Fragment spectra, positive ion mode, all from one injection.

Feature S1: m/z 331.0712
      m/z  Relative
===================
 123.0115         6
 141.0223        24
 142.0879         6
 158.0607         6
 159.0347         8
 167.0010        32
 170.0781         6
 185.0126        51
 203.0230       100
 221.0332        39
Reads as metal adduct ion. Eluted at 0.9 min.

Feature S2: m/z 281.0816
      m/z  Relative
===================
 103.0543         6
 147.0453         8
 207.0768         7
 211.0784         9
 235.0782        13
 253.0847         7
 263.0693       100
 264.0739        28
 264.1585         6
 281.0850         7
Ion C17H13O4+, likely [M+H]+ of C17H12O4; structure open. A better scan would help confirm this. Eluted at 3.0 min.
Annotated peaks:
103.0543 C8H7+
147.0453 C9H7O2+
235.0782 C16H11O2+
253.0847 C16H13O3+
263.0693 C17H11O3+
281.0850 C17H13O4+ (precursor)

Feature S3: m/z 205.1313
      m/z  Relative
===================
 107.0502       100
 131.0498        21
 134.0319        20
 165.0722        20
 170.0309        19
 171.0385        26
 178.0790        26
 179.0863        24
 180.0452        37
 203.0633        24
No confident formula. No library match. Eluted at 3.7 min.

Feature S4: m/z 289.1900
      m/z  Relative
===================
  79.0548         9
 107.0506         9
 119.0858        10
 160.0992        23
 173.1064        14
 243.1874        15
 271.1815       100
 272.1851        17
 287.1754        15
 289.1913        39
Mass differences fit H2O to 271.1815. Ranked ion formulas (unconfirmed): C17H25N2O2+ 0.84. The first would be C17H24N2O2 as [M+H]+. If C17H25N2O2+: fragment formulas: 271.1815 C17H23N2O+, 243.1874 C16H23N2+, 119.0858 C9H11+, 107.0506 C7H7O+, 79.0548 C6H7+. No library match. Eluted at 4.0 min.

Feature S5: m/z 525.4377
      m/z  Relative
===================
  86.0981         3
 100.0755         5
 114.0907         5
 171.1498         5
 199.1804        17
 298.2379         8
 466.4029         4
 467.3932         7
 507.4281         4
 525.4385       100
Mass differences fit H2O to 507.4281. By mass alone: 86.0981 C5H12N+. Possible markers: 86.0981 (leucine or isoleucine immonium). Ranked ion formulas (unconfirmed): C29H57N4O4+ 0.32. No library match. Eluted at 4.4 min.

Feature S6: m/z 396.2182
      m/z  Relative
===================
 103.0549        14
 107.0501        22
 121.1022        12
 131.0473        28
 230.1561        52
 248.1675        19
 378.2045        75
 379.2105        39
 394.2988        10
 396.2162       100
Ion formula probably C24H30NO4+. Eluted at 4.5 min.
Annotated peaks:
103.0549 C8H7+
107.0501 C7H7O+
121.1022 C9H13+
230.1561 C15H20NO+
248.1675 C15H22NO2+
378.2045 C24H28NO3+
396.2162 C24H30NO4+ (precursor)

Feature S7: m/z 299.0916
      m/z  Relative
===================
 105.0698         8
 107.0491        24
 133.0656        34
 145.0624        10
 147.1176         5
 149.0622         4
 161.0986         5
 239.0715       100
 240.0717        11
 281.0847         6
Ion C17H15O5+, likely [M+H]+ of C17H14O5; structure open. Eluted at 4.5 min.
Annotated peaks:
105.0698 C8H9+
107.0491 C7H7O+
133.0656 C9H9O+
239.0715 C15H11O3+

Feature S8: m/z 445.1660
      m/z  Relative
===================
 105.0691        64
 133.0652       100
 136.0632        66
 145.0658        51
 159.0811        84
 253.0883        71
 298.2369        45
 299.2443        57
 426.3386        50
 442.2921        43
Ion formula probably C27H25O6+. A better scan would help confirm this. Eluted at 4.5 min.
Annotated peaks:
105.0691 C8H9+
133.0652 C9H9O+
145.0658 C10H9O+
159.0811 C11H11O+
253.0883 C16H13O3+

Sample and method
Organism: Ceratotherium simum simum
MS platform: maXis
Preparation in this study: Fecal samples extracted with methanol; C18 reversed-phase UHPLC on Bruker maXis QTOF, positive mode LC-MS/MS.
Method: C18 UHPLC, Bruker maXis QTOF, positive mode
Extract: methanol
Material: feces
Dataset: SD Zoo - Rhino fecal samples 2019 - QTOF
Keywords: rhino, transition, fecal metabolome
Repository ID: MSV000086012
